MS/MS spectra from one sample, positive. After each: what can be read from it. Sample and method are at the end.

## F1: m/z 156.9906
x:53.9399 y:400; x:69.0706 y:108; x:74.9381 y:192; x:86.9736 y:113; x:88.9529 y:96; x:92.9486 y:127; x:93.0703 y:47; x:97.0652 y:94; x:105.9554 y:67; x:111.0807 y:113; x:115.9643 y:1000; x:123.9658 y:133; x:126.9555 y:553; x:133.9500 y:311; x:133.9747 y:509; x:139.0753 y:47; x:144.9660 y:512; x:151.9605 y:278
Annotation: Reads as inorganic or metal-containing ion. Eluted at 3.1 min.

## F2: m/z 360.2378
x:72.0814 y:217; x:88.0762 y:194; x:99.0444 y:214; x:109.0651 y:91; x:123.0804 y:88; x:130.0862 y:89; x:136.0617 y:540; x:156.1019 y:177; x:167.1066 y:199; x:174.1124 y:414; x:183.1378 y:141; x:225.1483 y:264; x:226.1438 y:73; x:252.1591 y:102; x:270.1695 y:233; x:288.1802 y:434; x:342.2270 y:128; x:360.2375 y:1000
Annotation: C18H34NO6+; most likely C18H33NO6 as [M+H]+. No structure assigned. This scan alone may not settle the call. Eluted at 3.2 min.
Peak assignments: 72.0814 C4H10N+; 88.0762 C4H10NO+; 99.0444 C5H7O2+; 109.0651 C7H9O+; 123.0804 C8H11O+; 130.0862 C6H12NO2+; 156.1019 C8H14NO2+; 167.1066 C10H15O2+; 174.1124 C8H16NO3+; 183.1378 C11H19O2+; 225.1483 C13H21O3+; 226.1438 C12H20NO3+; 270.1695 C14H24NO4+; 288.1802 C14H26NO5+; 360.2375 C18H34NO6+ precursor

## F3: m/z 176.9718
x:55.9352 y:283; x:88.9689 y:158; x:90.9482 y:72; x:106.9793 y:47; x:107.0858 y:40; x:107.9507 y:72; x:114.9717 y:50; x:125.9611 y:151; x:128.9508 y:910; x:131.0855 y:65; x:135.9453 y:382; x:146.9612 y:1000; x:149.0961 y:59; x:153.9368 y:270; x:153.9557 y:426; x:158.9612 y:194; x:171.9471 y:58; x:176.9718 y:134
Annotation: Reads as inorganic or metal-containing ion. Eluted at 3.5 min.

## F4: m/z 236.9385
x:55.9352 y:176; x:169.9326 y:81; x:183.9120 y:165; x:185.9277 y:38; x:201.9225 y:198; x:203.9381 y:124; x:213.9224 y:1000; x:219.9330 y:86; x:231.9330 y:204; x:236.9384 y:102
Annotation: Reads as inorganic or metal-containing ion. Eluted at 3.1 min.

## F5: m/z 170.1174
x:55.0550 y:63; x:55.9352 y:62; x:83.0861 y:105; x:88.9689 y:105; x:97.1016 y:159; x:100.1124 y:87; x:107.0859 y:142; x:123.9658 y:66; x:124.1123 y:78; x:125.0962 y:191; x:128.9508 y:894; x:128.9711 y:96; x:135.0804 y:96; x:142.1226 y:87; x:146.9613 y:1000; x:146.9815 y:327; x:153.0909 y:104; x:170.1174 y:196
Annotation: The ion is C9H16NO2+. Some main peaks are unassigned, so the spectrum may be mixed. Eluted at 3.5 min.

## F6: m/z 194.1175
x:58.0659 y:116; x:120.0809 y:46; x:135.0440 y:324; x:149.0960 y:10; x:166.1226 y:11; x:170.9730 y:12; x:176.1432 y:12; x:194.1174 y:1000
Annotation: C11H16NO2+; most likely C11H16NO2 as [M]+. No structure assigned. Eluted at 3.1 min.
Ranked candidates for C11H16NO2 [M]+: (4-carboxyphenyl)methyl-trimethylazanium, C[N+](C)(C)Cc1ccc(C(=O)O)cc1, p=52%; (3-carboxyphenyl)methyl-trimethylazanium, C[N+](C)(C)Cc1cccc(C(=O)O)c1, p=6%; other, p=42%
Peak assignments: 58.0659 C3H8N+; 120.0809 C8H10N+; 135.0440 C8H7O2+; 194.1174 C11H16NO2+ precursor

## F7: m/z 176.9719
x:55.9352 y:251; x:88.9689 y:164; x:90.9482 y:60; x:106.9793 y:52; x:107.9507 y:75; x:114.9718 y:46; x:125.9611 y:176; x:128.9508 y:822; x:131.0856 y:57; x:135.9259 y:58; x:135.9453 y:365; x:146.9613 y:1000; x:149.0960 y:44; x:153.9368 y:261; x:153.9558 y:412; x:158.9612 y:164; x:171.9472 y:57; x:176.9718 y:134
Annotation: Reads as inorganic or metal-containing ion. Eluted at 3.3 min.

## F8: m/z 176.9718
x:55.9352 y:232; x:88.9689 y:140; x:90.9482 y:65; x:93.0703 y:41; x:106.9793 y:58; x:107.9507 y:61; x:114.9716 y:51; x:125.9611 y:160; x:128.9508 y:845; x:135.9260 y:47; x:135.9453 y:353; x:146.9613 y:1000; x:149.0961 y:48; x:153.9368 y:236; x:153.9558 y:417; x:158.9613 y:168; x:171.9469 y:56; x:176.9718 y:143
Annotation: Reads as inorganic or metal-containing ion. Eluted at 3.4 min.

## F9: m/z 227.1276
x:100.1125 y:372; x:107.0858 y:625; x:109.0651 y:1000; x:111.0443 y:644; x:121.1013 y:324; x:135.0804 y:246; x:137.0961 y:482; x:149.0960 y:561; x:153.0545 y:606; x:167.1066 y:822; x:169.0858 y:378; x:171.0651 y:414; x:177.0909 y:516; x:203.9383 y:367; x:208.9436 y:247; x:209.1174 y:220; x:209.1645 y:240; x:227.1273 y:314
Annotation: Losses from the precursor: H2O to 209.1174, C4H8 to 171.0651, C2H4O2 to 167.1066. By mass alone: 153.0545 C8H9O3+, 149.0960 C10H13O+, 137.0961 C9H13O+, 135.0804 C9H11O+, 121.1013 C9H13+, 111.0443 C6H7O2+, 109.0651 C7H9O+, 107.0858 C8H11+. Eluted at 3.6 min.

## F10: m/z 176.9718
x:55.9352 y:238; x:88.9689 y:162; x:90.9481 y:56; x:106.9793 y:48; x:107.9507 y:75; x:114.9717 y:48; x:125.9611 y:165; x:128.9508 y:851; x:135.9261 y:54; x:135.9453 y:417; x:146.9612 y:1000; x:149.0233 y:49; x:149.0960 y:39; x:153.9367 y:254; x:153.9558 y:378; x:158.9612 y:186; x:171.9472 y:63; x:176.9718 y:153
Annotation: Reads as inorganic or metal-containing ion. Eluted at 3.1 min.

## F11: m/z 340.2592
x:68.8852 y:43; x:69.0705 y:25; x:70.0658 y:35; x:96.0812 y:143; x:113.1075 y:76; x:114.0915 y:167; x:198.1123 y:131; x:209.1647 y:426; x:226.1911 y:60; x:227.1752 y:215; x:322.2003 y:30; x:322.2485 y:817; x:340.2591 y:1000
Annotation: Likely O=C1CCCCCNC(=O)CCCCCNC(=O)CCCCCN1 (C18H33N3O3, [M+H]+). Eluted at 3.0 min.
Ranked candidates for C18H33N3O3 [M+H]+: O=C1CCCCCNC(=O)CCCCCNC(=O)CCCCCN1, p=74%; other, p=26%
Peak assignments: 70.0658 C4H8N+; 96.0812 C6H10N+; 113.1075 C6H13N2+; 114.0915 C6H12NO+; 198.1123 C10H16NO3+; 209.1647 C12H21N2O+; 226.1911 C12H24N3O+; 227.1752 C12H23N2O2+; 322.2485 C18H32N3O2+; 340.2591 C18H34N3O3+ precursor

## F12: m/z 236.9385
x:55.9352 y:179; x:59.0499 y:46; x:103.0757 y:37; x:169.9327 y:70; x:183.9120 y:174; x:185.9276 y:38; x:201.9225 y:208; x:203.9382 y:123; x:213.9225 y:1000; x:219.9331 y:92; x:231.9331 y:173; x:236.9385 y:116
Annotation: Reads as inorganic or metal-containing ion. Eluted at 3.3 min.

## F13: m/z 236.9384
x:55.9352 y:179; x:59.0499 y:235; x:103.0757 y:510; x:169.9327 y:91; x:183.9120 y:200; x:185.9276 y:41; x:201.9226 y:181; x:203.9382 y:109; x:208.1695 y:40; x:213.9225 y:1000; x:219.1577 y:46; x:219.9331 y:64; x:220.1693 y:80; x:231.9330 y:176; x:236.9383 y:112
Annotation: Reads as inorganic or metal-containing ion. Eluted at 3.6 min.

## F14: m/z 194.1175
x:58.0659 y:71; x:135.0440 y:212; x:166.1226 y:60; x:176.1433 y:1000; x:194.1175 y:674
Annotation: Ion formula probably C11H16NO2+. Some main peaks are unassigned, so the spectrum may be mixed. Eluted at 3.3 min.

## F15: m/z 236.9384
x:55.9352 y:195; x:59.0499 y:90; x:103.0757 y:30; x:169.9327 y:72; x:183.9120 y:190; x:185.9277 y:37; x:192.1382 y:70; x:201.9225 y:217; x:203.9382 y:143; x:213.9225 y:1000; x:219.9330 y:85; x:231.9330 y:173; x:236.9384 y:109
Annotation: Reads as inorganic or metal-containing ion. Eluted at 3.3 min.

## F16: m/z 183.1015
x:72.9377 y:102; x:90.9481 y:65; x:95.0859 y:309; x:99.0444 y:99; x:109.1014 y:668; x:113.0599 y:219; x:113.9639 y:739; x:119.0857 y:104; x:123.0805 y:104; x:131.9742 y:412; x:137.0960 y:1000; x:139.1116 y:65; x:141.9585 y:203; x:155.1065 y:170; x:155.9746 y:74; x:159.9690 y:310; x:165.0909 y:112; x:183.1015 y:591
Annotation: C10H15O3+; most likely C10H14O3 as [M+H]+. No structure assigned. Eluted at 3.6 min.
Peak assignments: 95.0859 C7H11+; 99.0444 C5H7O2+; 109.1014 C8H13+; 113.0599 C6H9O2+; 119.0857 C9H11+; 123.0805 C8H11O+; 137.0960 C9H13O+; 139.1116 C9H15O+; 155.1065 C9H15O2+; 165.0909 C10H13O2+; 183.1015 C10H15O3+ precursor

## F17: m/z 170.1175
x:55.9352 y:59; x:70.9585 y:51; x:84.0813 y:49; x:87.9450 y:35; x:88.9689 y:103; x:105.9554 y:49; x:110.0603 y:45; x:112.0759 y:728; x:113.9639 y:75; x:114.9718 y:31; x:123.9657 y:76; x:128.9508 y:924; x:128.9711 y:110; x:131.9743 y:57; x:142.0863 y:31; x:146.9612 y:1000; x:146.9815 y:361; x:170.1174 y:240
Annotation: C9H16NO2+; most likely C9H15NO2 as [M+H]+. No structure assigned. Some main peaks are unassigned, so the spectrum may be mixed. Eluted at 3.1 min.

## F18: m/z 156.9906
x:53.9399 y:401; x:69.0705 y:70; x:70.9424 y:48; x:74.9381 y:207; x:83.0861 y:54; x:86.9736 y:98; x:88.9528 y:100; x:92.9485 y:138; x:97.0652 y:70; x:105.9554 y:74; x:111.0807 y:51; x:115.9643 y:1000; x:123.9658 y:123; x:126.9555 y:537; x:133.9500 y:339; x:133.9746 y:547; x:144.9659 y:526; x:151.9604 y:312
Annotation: Reads as inorganic or metal-containing ion. Eluted at 3.5 min.

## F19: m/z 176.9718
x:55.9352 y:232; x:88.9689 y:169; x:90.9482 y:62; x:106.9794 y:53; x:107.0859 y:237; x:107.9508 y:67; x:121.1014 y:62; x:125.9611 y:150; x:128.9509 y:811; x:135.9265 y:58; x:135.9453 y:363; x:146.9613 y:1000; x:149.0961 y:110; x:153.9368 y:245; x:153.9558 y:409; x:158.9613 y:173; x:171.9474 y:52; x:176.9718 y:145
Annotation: Reads as inorganic or metal-containing ion. Eluted at 3.7 min.

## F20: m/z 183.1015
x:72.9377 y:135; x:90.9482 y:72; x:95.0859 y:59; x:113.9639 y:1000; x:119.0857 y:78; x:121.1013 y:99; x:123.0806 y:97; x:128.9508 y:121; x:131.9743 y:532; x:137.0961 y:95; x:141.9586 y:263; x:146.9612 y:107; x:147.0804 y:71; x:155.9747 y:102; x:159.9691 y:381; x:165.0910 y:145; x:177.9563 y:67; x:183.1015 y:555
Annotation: The ion is C10H15O3+. This scan alone may not settle the call. Some main peaks are unassigned, so the spectrum may be mixed. Eluted at 3.3 min.

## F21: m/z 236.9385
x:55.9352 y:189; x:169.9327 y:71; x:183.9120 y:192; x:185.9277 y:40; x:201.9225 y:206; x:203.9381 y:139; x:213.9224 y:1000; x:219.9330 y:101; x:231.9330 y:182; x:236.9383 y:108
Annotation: Reads as inorganic or metal-containing ion. Eluted at 3.7 min.

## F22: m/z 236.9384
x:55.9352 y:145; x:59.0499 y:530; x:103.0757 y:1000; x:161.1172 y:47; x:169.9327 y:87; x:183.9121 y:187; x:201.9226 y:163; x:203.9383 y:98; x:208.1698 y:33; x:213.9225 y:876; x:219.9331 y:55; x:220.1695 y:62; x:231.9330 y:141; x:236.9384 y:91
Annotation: Reads as inorganic or metal-containing ion. Eluted at 3.5 min.

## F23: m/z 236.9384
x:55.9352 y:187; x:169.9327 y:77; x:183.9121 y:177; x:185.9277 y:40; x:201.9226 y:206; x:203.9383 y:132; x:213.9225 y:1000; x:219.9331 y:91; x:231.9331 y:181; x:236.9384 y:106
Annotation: Reads as inorganic or metal-containing ion. Eluted at 3.0 min.

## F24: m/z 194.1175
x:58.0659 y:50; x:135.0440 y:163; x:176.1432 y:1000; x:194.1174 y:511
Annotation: Ion formula probably C11H16NO2+. Some main peaks are unassigned, so the spectrum may be mixed. Eluted at 3.6 min.

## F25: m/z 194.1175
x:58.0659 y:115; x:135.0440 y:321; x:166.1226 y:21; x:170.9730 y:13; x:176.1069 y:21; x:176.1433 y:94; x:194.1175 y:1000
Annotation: C11H16NO2+; most likely C11H16NO2 as [M]+. No structure assigned. Eluted at 3.4 min.
Ranked candidates for C11H16NO2 [M]+: (4-carboxyphenyl)methyl-trimethylazanium, C[N+](C)(C)Cc1ccc(C(=O)O)cc1, p=51%; (3-carboxyphenyl)methyl-trimethylazanium, C[N+](C)(C)Cc1cccc(C(=O)O)c1, p=6%; other, p=43%
Peak assignments: 58.0659 C3H8N+; 135.0440 C8H7O2+; 166.1226 C10H16NO+; 176.1069 C11H14NO+; 194.1175 C11H16NO2+ precursor

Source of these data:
Source given for the study: environmental samples
This injection: extract: PPL solid-phase extraction; method: laboratory 9; material: algae extract
Project: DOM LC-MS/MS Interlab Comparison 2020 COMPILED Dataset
